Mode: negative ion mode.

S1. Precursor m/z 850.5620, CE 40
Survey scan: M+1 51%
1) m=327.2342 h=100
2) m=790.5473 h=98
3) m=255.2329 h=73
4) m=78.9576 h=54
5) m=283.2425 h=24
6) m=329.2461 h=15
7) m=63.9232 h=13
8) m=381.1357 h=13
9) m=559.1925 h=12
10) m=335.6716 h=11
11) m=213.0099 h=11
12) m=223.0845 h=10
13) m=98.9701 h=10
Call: Ion formula C47H81NO10P-; adduct and structure open. Retention 8.3 min.

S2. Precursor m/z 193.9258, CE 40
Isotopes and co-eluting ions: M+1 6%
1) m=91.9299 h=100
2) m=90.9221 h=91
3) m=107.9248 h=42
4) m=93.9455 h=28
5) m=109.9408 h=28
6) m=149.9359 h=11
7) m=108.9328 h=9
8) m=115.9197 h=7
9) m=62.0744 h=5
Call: Reads as inorganic or metal-containing ion. Estimated probability 0.80. Retention 7.5 min.

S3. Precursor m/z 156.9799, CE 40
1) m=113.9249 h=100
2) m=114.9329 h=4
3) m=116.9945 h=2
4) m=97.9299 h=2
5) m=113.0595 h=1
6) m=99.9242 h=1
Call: Reads as inorganic or metal-containing ion. Estimated probability 0.80. Retention 8.2 min.

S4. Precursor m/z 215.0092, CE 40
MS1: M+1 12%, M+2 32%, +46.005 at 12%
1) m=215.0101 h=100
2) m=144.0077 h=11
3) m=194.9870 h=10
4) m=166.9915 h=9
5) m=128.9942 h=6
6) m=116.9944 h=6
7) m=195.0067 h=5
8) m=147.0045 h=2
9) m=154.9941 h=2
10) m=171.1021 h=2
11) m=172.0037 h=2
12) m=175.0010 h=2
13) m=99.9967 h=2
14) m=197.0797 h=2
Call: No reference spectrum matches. No formula scored well. Precursor loses HNCO to 172.0037. Retention 7.3 min.

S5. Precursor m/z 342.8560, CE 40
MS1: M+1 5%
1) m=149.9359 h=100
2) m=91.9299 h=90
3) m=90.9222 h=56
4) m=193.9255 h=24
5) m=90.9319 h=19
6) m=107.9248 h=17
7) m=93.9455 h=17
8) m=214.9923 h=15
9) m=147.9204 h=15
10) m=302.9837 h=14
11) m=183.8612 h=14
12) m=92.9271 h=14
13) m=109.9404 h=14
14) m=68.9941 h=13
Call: Reads as inorganic or metal-containing ion. Estimated probability 0.80. Retention 8.3 min.

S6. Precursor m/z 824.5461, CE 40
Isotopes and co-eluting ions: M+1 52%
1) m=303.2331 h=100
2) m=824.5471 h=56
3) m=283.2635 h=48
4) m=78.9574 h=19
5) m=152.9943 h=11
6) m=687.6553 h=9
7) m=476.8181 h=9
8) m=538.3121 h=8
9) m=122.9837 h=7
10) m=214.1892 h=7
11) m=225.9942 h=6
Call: Likely the lipid PE 38:5 (C43H76NO8P, [M+CH3COO]-). This ion alone may not settle the call. Estimated probability 0.77. Retention 8.1 min.
Assigned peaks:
283.2635 = C18H35O2-
303.2331 = C20H31O2-
824.5471 = C45H79NO10P- precursor

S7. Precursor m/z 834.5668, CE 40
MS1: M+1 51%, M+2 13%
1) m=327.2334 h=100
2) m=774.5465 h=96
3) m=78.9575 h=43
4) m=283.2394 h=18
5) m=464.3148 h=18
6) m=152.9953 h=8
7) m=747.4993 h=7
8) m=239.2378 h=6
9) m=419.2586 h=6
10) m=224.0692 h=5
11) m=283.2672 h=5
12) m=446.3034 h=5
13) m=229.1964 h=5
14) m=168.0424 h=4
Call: Likely the lipid PC O-38:7 (C46H80NO7P, [M+HCOO]-). Retention 7.3 min.

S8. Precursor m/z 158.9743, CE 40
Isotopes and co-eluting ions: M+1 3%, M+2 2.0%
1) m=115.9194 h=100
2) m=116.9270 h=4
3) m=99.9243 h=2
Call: Reads as inorganic or metal-containing ion. Estimated probability 0.80. Retention 7.8 min.

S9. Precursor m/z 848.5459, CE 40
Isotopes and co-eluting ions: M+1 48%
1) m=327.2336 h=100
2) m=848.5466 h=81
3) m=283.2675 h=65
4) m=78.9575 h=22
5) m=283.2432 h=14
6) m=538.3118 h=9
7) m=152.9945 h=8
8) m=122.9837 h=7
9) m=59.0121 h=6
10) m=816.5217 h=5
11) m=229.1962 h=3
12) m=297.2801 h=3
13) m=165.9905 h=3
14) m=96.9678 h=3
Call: Likely formula C45H76NO8P ([M+CH3COO]-, ion C47H79NO10P-). Estimated probability 0.75. Retention 7.5 min.
Assigned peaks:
283.2432 = C21H31-
848.5466 = C47H79NO10P- precursor

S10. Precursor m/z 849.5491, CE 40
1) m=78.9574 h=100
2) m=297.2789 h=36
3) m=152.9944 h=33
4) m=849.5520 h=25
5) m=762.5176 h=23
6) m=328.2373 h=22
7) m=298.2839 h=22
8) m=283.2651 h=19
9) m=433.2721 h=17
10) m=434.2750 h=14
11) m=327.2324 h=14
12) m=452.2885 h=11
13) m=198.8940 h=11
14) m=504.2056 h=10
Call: Ion formula C47H79NO10P-; adduct and structure open. The selected precursor is its M+1 isotope peak. Retention 7.8 min.

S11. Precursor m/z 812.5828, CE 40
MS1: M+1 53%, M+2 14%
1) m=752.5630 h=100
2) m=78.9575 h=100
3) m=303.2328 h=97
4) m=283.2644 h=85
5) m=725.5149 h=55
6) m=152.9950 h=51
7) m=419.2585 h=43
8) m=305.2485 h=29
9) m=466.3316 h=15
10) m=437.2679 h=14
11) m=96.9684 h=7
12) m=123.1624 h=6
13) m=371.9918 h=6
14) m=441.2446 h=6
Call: Ion formula C45H83NO9P-; adduct and structure open. Estimated probability 0.95. Retention 8.2 min.
Assigned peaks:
152.9950 = C3H6O5P-
283.2644 = C18H35O2-
303.2328 = C20H31O2-
305.2485 = C20H33O2-
419.2585 = C28H35O3-
437.2679 = C21H42O7P-
725.5149 = C44H72NO5P-•

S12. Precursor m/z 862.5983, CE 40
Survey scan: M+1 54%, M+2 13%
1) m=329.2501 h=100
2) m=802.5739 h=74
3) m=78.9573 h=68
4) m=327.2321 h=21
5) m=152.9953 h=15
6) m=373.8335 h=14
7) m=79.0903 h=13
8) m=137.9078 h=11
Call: Ion formula C49H85NO9P-; adduct and structure open. Retention 8.2 min.

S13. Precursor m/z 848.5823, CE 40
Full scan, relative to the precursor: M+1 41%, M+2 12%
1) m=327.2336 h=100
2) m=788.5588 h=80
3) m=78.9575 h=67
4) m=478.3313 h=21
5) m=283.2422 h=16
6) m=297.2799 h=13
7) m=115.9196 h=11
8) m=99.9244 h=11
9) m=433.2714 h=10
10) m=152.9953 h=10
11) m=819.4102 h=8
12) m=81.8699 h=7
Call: Likely formula C47H82NO7P ([M+HCOO]-, ion C48H83NO9P-). Estimated probability 0.94. Retention 8.3 min.
Assigned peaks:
152.9953 = C3H6O5P-
283.2422 = C21H31-
297.2799 = C19H37O2-
433.2714 = C22H42O6P-
478.3313 = C31H44NO3-
788.5588 = C46H79NO7P-

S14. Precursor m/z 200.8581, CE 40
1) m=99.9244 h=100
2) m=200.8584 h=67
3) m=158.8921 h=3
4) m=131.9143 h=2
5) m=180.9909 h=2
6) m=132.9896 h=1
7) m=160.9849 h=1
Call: Reads as inorganic or metal-containing ion. Estimated probability 0.80. Retention 8.2 min.

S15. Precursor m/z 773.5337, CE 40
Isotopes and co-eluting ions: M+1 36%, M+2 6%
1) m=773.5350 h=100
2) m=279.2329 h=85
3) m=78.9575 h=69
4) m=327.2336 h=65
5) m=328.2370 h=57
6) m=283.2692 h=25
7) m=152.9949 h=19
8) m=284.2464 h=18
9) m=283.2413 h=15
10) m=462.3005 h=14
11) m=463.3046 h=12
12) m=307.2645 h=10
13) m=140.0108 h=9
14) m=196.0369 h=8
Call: Lipid PE O-40:8 (C45H76NO7P, [M-H]-); chains and positions are not fixed. The selected precursor is its M+1 isotope peak. Estimated probability 0.93. Retention 7.9 min.

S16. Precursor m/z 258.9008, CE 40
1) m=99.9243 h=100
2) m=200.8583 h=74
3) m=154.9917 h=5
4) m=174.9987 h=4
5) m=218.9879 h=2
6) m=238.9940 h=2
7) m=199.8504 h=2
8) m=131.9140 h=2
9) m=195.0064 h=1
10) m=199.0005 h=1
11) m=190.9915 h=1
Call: Reads as inorganic or metal-containing ion. Estimated probability 0.80. Retention 8.1 min.

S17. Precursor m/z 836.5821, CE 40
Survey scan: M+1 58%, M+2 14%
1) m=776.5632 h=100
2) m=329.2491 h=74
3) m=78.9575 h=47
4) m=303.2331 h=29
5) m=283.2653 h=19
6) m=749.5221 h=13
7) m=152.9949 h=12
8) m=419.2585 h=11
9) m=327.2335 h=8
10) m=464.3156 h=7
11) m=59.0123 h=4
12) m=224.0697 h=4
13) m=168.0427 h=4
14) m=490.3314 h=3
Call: Ion formula C47H83NO9P-; adduct and structure open. Retention 8.1 min.

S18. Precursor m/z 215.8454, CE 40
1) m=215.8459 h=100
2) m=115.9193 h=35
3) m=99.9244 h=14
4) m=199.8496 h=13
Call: Reads as inorganic or metal-containing ion. Estimated probability 0.80. Retention 8.3 min.

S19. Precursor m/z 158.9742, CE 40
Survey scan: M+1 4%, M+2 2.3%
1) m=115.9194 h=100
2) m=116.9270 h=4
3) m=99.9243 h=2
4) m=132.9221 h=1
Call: Reads as inorganic or metal-containing ion. Estimated probability 0.80. Retention 7.2 min.

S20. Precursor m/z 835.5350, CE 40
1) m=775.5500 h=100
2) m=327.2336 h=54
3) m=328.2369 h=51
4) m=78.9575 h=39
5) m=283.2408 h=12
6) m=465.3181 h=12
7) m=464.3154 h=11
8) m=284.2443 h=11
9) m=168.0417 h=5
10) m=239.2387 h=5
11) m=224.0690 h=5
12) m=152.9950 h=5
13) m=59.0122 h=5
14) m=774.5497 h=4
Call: Ion formula C46H77NO10P-; adduct and structure open. The selected precursor is its M+1 isotope peak. The spectrum may be mixed. Retention 7.2 min.

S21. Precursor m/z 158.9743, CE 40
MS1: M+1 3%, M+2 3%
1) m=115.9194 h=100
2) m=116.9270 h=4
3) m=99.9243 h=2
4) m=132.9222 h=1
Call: Reads as inorganic or metal-containing ion. Estimated probability 0.80. Retention 8.3 min.

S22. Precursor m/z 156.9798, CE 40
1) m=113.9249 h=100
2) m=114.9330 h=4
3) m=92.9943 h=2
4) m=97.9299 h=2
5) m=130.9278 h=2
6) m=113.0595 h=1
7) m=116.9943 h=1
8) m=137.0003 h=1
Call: Reads as inorganic or metal-containing ion. Estimated probability 0.80. Retention 7.8 min.

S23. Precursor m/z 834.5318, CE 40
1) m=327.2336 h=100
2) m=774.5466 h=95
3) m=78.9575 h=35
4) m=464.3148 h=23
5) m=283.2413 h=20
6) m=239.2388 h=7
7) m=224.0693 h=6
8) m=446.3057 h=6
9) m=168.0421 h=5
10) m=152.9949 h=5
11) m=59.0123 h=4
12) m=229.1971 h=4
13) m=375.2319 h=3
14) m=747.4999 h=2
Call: Ion formula C46H77NO10P-; adduct and structure open. The spectrum may be mixed. Retention 7.2 min.

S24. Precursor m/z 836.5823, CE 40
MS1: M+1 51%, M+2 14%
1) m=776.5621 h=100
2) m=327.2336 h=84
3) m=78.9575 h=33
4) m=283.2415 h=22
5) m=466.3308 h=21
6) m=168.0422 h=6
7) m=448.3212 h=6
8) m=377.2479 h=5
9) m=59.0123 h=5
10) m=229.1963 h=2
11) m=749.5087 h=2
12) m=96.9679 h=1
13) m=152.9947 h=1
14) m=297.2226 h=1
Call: Ion formula C47H83NO9P-; adduct and structure open. Retention 7.6 min.

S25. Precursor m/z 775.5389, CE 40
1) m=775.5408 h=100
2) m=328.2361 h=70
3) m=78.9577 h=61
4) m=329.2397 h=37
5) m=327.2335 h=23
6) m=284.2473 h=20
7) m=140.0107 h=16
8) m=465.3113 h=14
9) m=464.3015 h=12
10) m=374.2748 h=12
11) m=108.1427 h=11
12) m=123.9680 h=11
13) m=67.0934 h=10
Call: Best ion formula, uncertain: C42H78O10P-. The selected precursor is its M+2 isotope peak. Retention 8.0 min.

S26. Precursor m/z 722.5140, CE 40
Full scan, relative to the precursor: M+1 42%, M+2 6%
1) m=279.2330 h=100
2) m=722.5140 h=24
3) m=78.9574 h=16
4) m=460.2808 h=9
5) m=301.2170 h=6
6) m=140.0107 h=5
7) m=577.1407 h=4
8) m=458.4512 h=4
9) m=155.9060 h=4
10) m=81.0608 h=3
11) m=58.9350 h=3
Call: Likely formula C41H74NO7P ([M-H]-, ion C41H73NO7P-). Likely class: Glycerophospholipids. Estimated probability 0.99. Retention 7.3 min.
Assigned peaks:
279.2330 = C18H31O2-
301.2170 = C20H29O2-
722.5140 = C41H73NO7P- precursor

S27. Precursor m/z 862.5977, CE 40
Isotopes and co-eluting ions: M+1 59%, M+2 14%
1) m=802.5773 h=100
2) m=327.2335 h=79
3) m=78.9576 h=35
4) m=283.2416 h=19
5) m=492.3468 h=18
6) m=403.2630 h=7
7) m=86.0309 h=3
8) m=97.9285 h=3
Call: Ion formula C49H85NO9P-; adduct and structure open. Retention 7.8 min.

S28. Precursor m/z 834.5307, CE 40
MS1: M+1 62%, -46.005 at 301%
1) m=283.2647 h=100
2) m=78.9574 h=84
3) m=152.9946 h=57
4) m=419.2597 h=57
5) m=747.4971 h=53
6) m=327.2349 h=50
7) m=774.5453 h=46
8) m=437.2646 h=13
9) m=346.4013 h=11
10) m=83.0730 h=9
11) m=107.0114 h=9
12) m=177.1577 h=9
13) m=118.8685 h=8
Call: Ion formula C46H77NO10P-; adduct and structure open. Likely class: Glycerophospholipids. This scan alone may not settle the call. Estimated probability 0.93. Retention 7.8 min.
Assigned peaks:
283.2647 = C18H35O2-
419.2597 = C28H35O3-
747.4971 = C43H72O8P-

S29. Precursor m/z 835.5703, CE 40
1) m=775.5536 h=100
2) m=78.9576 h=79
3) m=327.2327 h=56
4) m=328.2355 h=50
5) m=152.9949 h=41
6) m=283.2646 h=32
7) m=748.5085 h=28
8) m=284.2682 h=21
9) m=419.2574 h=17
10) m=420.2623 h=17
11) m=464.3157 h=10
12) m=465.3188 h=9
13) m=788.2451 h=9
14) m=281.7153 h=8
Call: Likely the lipid PC O-38:7 (C46H80NO7P, [M+HCOO]-). The selected precursor is its M+1 isotope peak. Estimated probability 0.71. Retention 7.6 min.

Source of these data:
Organism or sample type: Mus musculus
Instrument: Thermo Q Exactive Plus Orbitrap
Run details: method: negative ion mode, reversed phase C18; time: 3 days post-surgery; material: heart; treatment: sham surgery (control); genotype: Fgf21 floxed control (wild type); timepoint: 3 Days
Dataset: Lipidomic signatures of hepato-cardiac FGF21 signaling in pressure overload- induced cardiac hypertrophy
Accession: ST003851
